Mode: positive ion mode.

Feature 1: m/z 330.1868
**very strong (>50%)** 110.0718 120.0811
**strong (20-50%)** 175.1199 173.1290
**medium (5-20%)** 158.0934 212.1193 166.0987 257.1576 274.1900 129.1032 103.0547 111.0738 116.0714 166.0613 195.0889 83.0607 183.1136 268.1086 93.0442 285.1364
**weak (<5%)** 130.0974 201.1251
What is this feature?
Small ions: 129.1032 C6H13N2O+, 120.0811 C8H10N+, 116.0714 C5H10NO2+, 103.0547 C8H7+, 83.0607 C4H7N2+. Commonly read as 120.0811 (phenylalanine immonium), though other structures fit. No confident formula. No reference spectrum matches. RT 2.6 min.

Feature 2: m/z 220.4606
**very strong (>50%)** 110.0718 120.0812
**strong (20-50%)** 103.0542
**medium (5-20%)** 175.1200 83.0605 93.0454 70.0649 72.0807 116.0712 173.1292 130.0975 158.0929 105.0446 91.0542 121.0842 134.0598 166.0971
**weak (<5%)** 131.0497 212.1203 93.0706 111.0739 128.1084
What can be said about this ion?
No confident formula. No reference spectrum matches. RT 2.6 min.

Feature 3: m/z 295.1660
**very strong (>50%)** 86.0965 [C5H12N+] 136.0762 [C8H10NO+]
**strong (20-50%)** 84.0809 [C5H10N+] 110.0710 165.0561 [C9H9O3+] 130.0871 [C6H12NO2+]
**medium (5-20%)** 126.0562 [C6H8NO2+] 183.1135 [C9H15N2O2+] 120.0810 [C8H10N+] 182.1290 295.1657 [C15H23N2O4+ (precursor)] 129.1039 182.0798 84.0446 [C4H6NO+] 69.0707 [C5H9+] 147.1140 [C6H15N2O2+] 123.0439 [C7H7O2+] 147.0454 [C9H7O2+] 107.0497 [C7H7O+] 156.0775 158.0935 230.0918
What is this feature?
[M+H]+ of C15H22N2O4; a weak lead is H-Leu-Tyr-OH, CC(C)CC(N)C(=O)NC(Cc1ccc(O)cc1)C(=O)O or something close to it. Confidence 0.52. RT 2.7 min.
Possible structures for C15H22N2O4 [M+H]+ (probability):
  H-Leu-Tyr-OH, CC(C)CC(N)C(=O)NC(Cc1ccc(O)cc1)C(=O)O, p=0.52
  Ile-Tyr, CCC(C)C(N)C(=O)NC(Cc1ccc(O)cc1)C(=O)O, p=0.09
  something else, p=0.39

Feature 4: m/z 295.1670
**very strong (>50%)** 136.0624 164.0930 [C6H14NO4+]
**strong (20-50%)** 130.0868 [C6H12NO2+] 84.0818 [C5H10N+] 86.0957 [C5H12N+] 110.0723
**medium (5-20%)** 129.1040 120.0807 [C8H10N+] 191.1197 [C11H15N2O+] 201.1242 [C9H17N2O3+] 228.0549 147.1137 [C6H15N2O2+] 186.1254 127.0876 [C6H11N2O+] 141.1040 192.1127 156.1034 [C8H14NO2+] 126.0565 [C6H8NO2+] 210.0438 70.0648 [C4H8N+] 137.0648 105.0351
What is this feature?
Ion formula C15H23N2O4+; adduct and structure open. Likely class: Carboxylic acids and derivatives. A better scan would help confirm this. Confidence 0.96. RT 2.7 min.

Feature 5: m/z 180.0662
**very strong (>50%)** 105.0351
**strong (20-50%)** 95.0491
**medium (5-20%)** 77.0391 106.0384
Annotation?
Ion formula C9H10NO3+; adduct and structure open. A better scan would help confirm this. Some main peaks are unassigned, so the spectrum may be mixed. RT 2.7 min.

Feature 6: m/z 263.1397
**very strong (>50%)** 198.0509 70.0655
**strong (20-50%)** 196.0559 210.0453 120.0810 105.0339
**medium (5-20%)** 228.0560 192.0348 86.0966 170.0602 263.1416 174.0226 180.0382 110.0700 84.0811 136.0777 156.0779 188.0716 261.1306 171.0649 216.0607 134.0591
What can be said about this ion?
Best ion formula, uncertain: C14H19N2O3+. A better scan would help confirm this. Some main peaks are unassigned, so the spectrum may be mixed. RT 2.7 min.

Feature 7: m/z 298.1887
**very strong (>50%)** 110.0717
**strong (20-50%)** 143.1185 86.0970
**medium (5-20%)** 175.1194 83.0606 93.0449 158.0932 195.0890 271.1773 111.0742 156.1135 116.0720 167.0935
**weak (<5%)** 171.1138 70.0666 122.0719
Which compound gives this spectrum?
Small ions: 93.0449 C5H5N2+, 86.0970 C5H12N+, 83.0606 C4H7N2+. Commonly read as 86.0970 (leucine or isoleucine immonium), though other structures fit. Formula candidates: C13H24N5O3+ (90% of fragment height). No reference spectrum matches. RT 2.7 min.

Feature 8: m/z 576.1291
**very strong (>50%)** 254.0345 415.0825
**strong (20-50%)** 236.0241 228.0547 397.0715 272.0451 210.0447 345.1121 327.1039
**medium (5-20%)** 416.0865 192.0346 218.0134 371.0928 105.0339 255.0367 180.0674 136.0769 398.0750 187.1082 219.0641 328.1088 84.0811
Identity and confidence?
Small ions: 136.0769 C8H10NO+, 84.0811 C5H10N+. No confident formula. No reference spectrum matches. RT 2.8 min.

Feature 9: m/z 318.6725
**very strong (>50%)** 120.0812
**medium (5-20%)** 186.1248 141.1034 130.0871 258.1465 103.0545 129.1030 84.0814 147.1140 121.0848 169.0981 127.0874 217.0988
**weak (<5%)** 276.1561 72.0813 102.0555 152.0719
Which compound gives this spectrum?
Small ions: 103.0545 C8H7+, 84.0814 C5H10N+. No confident formula. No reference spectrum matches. RT 2.8 min.

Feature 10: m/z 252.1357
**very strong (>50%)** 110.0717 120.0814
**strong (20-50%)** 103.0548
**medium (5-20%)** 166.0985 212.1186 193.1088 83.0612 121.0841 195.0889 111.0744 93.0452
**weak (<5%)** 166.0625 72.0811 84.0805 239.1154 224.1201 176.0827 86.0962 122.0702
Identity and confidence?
Small ions: 120.0814 C8H10N+, 103.0548 C8H7+, 93.0452 C5H5N2+, 83.0612 C4H7N2+. Commonly read as 120.0814 (phenylalanine immonium), though other structures fit. Formula candidates: C12H18N3O3+ (81% of fragment height). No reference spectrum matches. RT 2.9 min.

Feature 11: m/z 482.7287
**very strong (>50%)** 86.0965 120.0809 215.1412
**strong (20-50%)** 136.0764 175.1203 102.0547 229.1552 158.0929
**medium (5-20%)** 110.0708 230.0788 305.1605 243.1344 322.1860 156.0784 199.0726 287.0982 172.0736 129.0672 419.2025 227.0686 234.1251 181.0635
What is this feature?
Small ions: 120.0809 C8H10N+, 102.0547 C4H8NO2+, 86.0965 C5H12N+. Commonly read as 120.0809 (phenylalanine immonium), 86.0965 (leucine or isoleucine immonium), though other structures fit. No confident formula. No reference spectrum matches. RT 2.9 min.

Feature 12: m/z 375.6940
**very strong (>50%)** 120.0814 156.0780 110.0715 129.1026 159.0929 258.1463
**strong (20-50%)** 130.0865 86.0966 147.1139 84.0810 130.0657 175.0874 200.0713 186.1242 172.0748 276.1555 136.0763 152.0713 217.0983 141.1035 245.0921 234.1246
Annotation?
Small ions: 141.1035 C7H13N2O+, 130.0657 C9H8N+, 120.0814 C8H10N+, 86.0966 C5H12N+, 84.0810 C5H10N+. Commonly read as 130.0657 (indole methylene), 120.0814 (phenylalanine immonium), 86.0966 (leucine or isoleucine immonium), though other structures fit. No confident formula. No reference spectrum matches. RT 2.9 min.

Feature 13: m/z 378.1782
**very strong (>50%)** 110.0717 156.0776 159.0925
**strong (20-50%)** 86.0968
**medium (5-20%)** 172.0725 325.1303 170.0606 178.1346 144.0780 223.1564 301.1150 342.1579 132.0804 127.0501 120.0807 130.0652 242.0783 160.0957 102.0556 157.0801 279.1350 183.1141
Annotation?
Small ions: 130.0652 C9H8N+, 127.0501 C5H7N2O2+, 120.0807 C8H10N+, 102.0556 C4H8NO2+, 86.0968 C5H12N+. Commonly read as 86.0968 (leucine or isoleucine immonium), though other structures fit. Formula candidates: C17H24N5O5+ (93% of fragment height). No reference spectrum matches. RT 3.0 min.

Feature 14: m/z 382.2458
**very strong (>50%)** 110.0716 [C5H8N3+] 223.1564 [C11H19N4O+]
**strong (20-50%)** 178.1347 [C10H16N3+]
**medium (5-20%)** 251.1513 [C12H19N4O2+] 111.0747 138.0671 [C6H8N3O+] 224.1586
**weak (<5%)** 206.1304 [C11H16N3O+] 86.0968 [C5H12N+] 382.2470 [C18H32N5O4+ (precursor)] 179.1377
Identity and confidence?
[M+H]+ of C18H31N5O4; a weak lead is CCC(C)C(NC(=O)C(NC(=O)C(N)Cc1cnc[nH]1)C(C)CC)C(=O)O or something close to it. Confidence 0.52. RT 3.0 min.
Possible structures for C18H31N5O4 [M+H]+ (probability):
  CC(C)CC(NC(=O)C(CC(C)C)NC(=O)C(N)Cc1cnc[nH]1)C(=O)O, p=0.16
  CCC(C)C(NC(=O)C(CC(C)C)NC(=O)C(N)Cc1cnc[nH]1)C(=O)O, p=0.08
  CCC(C)C(NC(=O)C(NC(=O)C(N)Cc1cnc[nH]1)C(C)CC)C(=O)O, p=0.08
  CCC(C)C(NC(=O)C(N)Cc1cnc[nH]1)C(=O)NC(CC(C)C)C(=O)O, p=0.06
  something else, p=0.62

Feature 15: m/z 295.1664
**very strong (>50%)** 136.0758 [C8H10NO+] 295.1661 [C15H23N2O4+ (precursor)] 195.1146 [C10H15N2O2+]
**medium (5-20%)** 119.0497 [C8H7O+] 91.0545 [C7H7+] 162.0412 197.1297 [C10H17N2O2+] 110.0715 97.0759 [C5H9N2+] 96.0450 [C5H6NO+] 133.0761 [C8H9N2+] 86.0965 [C5H12N+] 137.0800 84.0804 [C5H10N+] 196.1185 129.1031 [C6H13N2O+] 177.1033 [C10H13N2O+] 130.0853 120.0834
**weak (<5%)** 121.0684 116.0716 95.0609
Annotation?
[M+H]+ of C15H22N2O4; probably H-Tyr-Leu-OH, CC(C)CC(NC(=O)C(N)Cc1ccc(O)cc1)C(=O)O or a near isomer. Likely class: Carboxylic acids and derivatives. Confidence 0.80. RT 3.0 min.
Possible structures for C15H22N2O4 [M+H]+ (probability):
  H-Tyr-Ile-OH, CCC(C)C(NC(=O)C(N)Cc1ccc(O)cc1)C(=O)O, p=0.15
  H-Tyr-Leu-OH, CC(C)CC(NC(=O)C(N)Cc1ccc(O)cc1)C(=O)O, p=0.09
  something else, p=0.76

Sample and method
Sample origin: Mus musculus
Mass spectrometer: maXis
Preparation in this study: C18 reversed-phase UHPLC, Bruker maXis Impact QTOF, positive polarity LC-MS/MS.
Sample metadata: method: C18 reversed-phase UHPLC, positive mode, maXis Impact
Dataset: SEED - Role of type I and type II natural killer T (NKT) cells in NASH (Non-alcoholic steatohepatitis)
